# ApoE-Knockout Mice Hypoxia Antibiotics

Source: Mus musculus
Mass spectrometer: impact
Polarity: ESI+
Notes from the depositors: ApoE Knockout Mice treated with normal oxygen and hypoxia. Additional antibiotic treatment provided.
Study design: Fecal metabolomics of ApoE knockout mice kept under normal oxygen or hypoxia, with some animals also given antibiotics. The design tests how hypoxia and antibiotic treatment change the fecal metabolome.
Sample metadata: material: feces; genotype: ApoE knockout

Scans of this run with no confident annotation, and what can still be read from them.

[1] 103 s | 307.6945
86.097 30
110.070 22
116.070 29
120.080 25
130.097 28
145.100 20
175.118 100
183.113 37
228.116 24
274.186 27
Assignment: No annotation.

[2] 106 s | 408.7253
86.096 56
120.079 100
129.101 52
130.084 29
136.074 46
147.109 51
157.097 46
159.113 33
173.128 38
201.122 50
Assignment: Fragments with one fitting formula: 157.097 C7H13N2O2+, 86.096 C5H12N+. Commonly read as 86.096 (leucine or isoleucine immonium), though other structures fit.

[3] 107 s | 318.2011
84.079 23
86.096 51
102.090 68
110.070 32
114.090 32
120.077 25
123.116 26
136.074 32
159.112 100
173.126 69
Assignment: Tentative composition C14H28N3O5+. This scan alone may not settle the call.

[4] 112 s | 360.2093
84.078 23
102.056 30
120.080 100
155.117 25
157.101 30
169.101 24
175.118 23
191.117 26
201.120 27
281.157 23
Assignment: Fragments with one fitting formula: 169.101 C13H13+, 120.080 C8H10N+. Commonly read as 120.080 (phenylalanine immonium), though other structures fit.

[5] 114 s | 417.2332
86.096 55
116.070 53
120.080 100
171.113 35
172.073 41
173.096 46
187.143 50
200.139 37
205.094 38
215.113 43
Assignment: Fragments with one fitting formula: 120.080 C8H10N+, 116.070 C5H10NO2+, 86.096 C5H12N+. Commonly read as 120.080 (phenylalanine immonium), 86.096 (leucine or isoleucine immonium), though other structures fit.

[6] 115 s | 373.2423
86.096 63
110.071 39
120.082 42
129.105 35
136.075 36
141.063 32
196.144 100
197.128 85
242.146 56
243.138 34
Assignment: C17H33N4O5+; most likely C17H32N4O5 as [M+H]+. No structure assigned. This scan alone may not settle the call.
Peak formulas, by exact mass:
197.128 = C10H17N2O2+
196.144 = C10H18N3O+
136.075 = C8H10NO+
110.071 = C5H8N3+
86.096 = C5H12N+

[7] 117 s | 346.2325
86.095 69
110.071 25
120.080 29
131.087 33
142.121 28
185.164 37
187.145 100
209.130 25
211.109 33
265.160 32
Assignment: Tentative composition C16H32N3O5+. This scan alone may not settle the call.

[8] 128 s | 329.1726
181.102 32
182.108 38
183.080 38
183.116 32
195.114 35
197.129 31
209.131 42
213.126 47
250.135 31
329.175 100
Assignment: Tentative composition C20H25O4+. This scan alone may not settle the call.

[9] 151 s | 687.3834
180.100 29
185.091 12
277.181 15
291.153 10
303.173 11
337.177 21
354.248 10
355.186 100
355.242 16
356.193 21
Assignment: Tentative composition C40H56NaO8+. This scan alone may not settle the call.
Peak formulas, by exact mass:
356.193 = C20H29NaO4+•
355.186 = C20H28NaO4+
303.173 = C22H23O+

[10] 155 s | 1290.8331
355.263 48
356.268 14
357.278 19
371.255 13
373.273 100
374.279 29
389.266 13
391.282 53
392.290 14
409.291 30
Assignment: No annotation.

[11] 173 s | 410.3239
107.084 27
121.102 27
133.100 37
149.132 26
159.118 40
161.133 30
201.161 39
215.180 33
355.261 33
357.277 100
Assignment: Tentative composition C24H44NO4+.

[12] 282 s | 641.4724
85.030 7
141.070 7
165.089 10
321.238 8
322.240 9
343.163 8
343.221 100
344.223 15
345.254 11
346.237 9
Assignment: Tentative composition C38H66NaO6+.
Peak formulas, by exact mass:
343.221 = C20H32NaO3+
321.238 = C18H34NaO3+
165.089 = C10H13O2+
141.070 = C11H9+

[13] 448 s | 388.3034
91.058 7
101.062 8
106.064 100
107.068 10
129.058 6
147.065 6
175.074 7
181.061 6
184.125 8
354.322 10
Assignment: Candidate ion formulas, none certain: C21H42NO5+ (39% of fragment height). Fragments with one fitting formula: 106.064 C7H8N+.

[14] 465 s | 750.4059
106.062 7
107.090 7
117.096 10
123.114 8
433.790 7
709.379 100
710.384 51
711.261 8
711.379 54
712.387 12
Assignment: Candidate ion formulas, none certain: C39H60NO13+ (58% of fragment height).

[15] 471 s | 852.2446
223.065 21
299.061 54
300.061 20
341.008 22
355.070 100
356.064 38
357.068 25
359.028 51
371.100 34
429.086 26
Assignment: Reads as siloxane background ion.
